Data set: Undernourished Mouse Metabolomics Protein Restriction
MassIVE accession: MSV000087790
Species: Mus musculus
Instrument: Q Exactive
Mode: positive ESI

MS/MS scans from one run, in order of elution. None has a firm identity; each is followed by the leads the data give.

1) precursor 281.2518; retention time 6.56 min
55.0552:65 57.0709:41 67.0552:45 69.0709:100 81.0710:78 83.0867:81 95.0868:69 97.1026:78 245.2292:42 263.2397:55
Neutral losses: H2O to 263.2397, 2 H2O to 245.2292. By mass alone: 81.0710 C6H9+, 69.0709 C5H9+, 67.0552 C5H7+, 57.0709 C4H9+, 55.0552 C4H7+.

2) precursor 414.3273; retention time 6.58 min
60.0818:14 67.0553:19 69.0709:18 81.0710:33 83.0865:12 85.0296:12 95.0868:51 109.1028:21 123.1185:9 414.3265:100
By mass alone: 95.0868 C7H11+, 85.0296 C4H5O2+, 83.0865 C6H11+, 81.0710 C6H9+, 69.0709 C5H9+, 67.0553 C5H7+, 60.0818 C3H10N+. Commonly read as 85.0296 (the acylcarnitine marker), though other structures fit.

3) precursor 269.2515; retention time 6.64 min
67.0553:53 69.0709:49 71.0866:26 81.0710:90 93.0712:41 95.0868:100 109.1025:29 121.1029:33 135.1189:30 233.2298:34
Neutral losses: 2 H2O to 233.2298. By mass alone: 69.0709 C5H9+, 67.0553 C5H7+.

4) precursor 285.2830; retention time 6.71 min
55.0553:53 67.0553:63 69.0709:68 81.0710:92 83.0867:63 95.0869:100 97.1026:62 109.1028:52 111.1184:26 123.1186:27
By mass alone: 83.0867 C6H11+, 81.0710 C6H9+, 69.0709 C5H9+, 67.0553 C5H7+, 55.0553 C4H7+.

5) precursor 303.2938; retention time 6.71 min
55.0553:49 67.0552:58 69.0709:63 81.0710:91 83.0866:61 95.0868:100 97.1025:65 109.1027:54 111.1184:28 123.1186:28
By mass alone: 97.1025 C7H13+, 95.0868 C7H11+, 83.0866 C6H11+, 81.0710 C6H9+, 69.0709 C5H9+, 67.0552 C5H7+, 55.0553 C4H7+.

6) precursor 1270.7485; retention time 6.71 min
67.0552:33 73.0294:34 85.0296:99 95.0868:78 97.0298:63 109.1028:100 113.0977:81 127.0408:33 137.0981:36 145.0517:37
By mass alone: 97.0298 C5H5O2+, 95.0868 C7H11+, 85.0296 C4H5O2+, 73.0294 C3H5O2+, 67.0552 C5H7+.

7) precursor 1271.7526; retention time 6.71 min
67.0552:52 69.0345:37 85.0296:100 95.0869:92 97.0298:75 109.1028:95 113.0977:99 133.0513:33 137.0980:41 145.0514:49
By mass alone: 97.0298 C5H5O2+, 95.0869 C7H11+, 85.0296 C4H5O2+, 69.0345 C4H5O+, 67.0552 C5H7+.

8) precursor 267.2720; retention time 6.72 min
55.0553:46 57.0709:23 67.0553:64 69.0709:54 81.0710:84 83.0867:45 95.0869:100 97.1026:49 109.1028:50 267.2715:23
By mass alone: 67.0553 C5H7+, 57.0709 C4H9+, 55.0553 C4H7+.

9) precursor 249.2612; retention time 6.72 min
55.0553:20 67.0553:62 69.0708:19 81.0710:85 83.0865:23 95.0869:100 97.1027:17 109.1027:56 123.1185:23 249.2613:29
No confident match or formula.

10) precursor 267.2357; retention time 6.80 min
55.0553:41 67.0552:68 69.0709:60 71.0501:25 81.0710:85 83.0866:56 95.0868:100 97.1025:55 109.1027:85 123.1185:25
By mass alone: 67.0552 C5H7+, 55.0553 C4H7+.

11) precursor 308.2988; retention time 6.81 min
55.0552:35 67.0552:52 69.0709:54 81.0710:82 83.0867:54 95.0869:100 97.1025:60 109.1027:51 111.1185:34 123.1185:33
By mass alone: 97.1025 C7H13+, 95.0869 C7H11+, 83.0867 C6H11+, 81.0710 C6H9+, 69.0709 C5H9+, 67.0552 C5H7+, 55.0552 C4H7+.

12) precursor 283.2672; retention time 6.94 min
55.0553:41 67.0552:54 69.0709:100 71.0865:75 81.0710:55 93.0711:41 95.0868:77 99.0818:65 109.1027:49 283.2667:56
By mass alone: 81.0710 C6H9+, 71.0865 C5H11+, 69.0709 C5H9+, 67.0552 C5H7+, 55.0553 C4H7+.

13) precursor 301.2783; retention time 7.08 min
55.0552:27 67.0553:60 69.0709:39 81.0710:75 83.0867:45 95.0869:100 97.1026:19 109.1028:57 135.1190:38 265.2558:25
Neutral losses: 2 H2O to 265.2558. By mass alone: 95.0869 C7H11+, 83.0867 C6H11+, 81.0710 C6H9+, 69.0709 C5H9+, 67.0553 C5H7+, 55.0552 C4H7+.

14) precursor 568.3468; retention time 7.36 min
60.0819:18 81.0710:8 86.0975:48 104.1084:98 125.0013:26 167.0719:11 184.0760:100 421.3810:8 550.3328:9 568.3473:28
Tentatively the lipid LPC 22:6 (C30H50NO7P, [M+H]+). (p = 0.54).
Peak formulas, by exact mass: 550.3328 = C30H49NO6P+ loss of H2O; 184.0760 = C12H10NO+; 104.1084 = C5H14NO+; 86.0975 = C5H12N+; 81.0710 = C6H9+; 60.0819 = C3H10N+

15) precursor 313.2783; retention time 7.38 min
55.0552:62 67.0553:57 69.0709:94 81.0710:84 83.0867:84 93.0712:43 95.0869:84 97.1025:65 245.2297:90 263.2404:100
By mass alone: 97.1025 C7H13+, 95.0869 C7H11+, 93.0712 C7H9+, 83.0867 C6H11+, 81.0710 C6H9+, 69.0709 C5H9+, 67.0553 C5H7+, 55.0552 C4H7+.

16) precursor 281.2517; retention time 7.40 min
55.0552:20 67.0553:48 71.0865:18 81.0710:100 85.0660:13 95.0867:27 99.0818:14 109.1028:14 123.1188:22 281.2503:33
By mass alone: 81.0710 C6H9+, 71.0865 C5H11+, 67.0553 C5H7+, 55.0552 C4H7+.

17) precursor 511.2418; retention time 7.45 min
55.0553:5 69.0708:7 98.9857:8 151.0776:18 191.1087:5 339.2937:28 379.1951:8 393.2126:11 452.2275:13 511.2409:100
By mass alone: 69.0708 C5H9+, 55.0553 C4H7+.

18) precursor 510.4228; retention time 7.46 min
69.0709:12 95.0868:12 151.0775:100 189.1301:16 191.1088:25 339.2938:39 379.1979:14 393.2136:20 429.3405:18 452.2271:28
By mass alone: 95.0868 C7H11+, 69.0709 C5H9+.

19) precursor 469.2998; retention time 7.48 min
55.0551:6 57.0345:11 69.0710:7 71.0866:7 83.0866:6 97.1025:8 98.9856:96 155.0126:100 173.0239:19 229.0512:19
By mass alone: 97.1025 C7H13+, 83.0866 C6H11+, 71.0866 C5H11+, 69.0710 C5H9+, 57.0345 C3H5O+, 55.0551 C4H7+.

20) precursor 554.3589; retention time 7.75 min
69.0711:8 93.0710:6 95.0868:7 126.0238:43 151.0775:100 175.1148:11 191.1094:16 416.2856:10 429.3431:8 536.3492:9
By mass alone: 95.0868 C7H11+, 93.0710 C7H9+, 69.0711 C5H9+.

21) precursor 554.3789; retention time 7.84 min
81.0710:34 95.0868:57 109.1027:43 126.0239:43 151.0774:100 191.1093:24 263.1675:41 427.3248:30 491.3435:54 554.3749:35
By mass alone: 95.0868 C7H11+, 81.0710 C6H9+.

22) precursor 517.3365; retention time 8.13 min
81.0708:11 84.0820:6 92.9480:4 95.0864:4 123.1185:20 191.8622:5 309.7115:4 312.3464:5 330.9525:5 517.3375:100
By mass alone: 95.0864 C7H11+, 84.0820 C5H10N+, 81.0708 C6H9+. Commonly read as 84.0820 (lysine or pipecolate immonium), though other structures fit.

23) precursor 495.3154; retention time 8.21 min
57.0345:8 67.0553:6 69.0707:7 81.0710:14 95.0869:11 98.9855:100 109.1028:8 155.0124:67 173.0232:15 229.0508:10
By mass alone: 95.0869 C7H11+, 81.0710 C6H9+, 69.0707 C5H9+, 67.0553 C5H7+, 57.0345 C3H5O+.

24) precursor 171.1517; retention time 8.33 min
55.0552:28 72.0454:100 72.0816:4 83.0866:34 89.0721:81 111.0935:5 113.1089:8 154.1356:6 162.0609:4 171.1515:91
By mass alone: 89.0721 C3H9N2O+, 83.0866 C6H11+, 72.0454 C3H6NO+, 55.0552 C4H7+.

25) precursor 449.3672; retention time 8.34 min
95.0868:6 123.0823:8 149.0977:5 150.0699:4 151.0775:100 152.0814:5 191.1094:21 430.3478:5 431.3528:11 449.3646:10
Ion formula probably C28H49O4+. This scan alone may not settle the call. Much of the strong signal is not assigned to this ion.

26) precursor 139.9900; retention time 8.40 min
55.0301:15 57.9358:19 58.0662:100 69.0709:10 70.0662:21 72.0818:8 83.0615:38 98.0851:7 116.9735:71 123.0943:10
No annotation.

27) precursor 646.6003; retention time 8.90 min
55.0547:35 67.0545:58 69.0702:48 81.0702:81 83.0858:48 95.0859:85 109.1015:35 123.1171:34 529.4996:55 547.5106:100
Ranked ion formulas (unconfirmed): C38H80NO6+ 0.44. By mass alone: 123.1171 C9H15+, 109.1015 C8H13+, 95.0859 C7H11+, 83.0858 C6H11+, 81.0702 C6H9+, 69.0702 C5H9+, 67.0545 C5H7+, 55.0547 C4H7+.

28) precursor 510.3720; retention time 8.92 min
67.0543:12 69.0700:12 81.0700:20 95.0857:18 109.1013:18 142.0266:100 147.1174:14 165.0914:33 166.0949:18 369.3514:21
Tentatively CC(C)CCCC(C)C1CCC2C3CC=C4CC(OP(=O)(O)OCCN)CCC4(C)C3CCC12C or a related isomer (C29H52NO4P, [M+H]+). (p = 0.57).
Peak formulas, by exact mass: 369.3514 = C27H45+ loss of C2H8NO4P; 147.1174 = C11H15+; 142.0266 = C2H9NO4P+; 109.1013 = C8H13+; 95.0857 = C7H11+; 81.0700 = C6H9+; 69.0700 = C5H9+; 67.0543 = C5H7+
Structure candidates for C29H52NO4P [M+H]+, most likely first: CC(C)CCCC(C)C1CCC2C3CC=C4CC(OP(=O)(O)OCCN)CCC4(C)C3CCC12C (0.11); something else (0.89)

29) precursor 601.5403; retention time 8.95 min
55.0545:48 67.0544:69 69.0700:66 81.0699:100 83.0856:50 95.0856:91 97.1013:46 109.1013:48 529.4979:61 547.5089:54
C36H73O6+; most likely C36H72O6 as [M+H]+. No structure assigned. (p = 0.74).
Peak formulas, by exact mass: 547.5089 = C36H67O3+ loss of 3 H2O; 529.4979 = C36H65O2+ loss of H8O4; 109.1013 = C8H13+; 97.1013 = C7H13+; 95.0856 = C7H11+; 83.0856 = C6H11+; 81.0699 = C6H9+; 69.0700 = C5H9+; 67.0544 = C5H7+; 55.0545 = C4H7+
